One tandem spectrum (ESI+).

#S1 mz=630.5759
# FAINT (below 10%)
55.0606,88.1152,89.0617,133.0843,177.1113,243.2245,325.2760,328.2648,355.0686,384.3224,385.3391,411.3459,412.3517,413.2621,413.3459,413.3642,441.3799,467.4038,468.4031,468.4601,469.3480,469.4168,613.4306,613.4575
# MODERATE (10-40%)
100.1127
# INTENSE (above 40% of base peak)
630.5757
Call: Ion formula C39H77NNaO3+; adduct and structure open. This ion alone may not settle the call. Retention 496 s.

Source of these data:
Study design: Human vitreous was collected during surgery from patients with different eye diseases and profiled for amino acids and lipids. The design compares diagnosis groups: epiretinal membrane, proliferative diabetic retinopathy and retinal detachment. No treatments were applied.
Run type: pooled QC
Method: positive mode
Project: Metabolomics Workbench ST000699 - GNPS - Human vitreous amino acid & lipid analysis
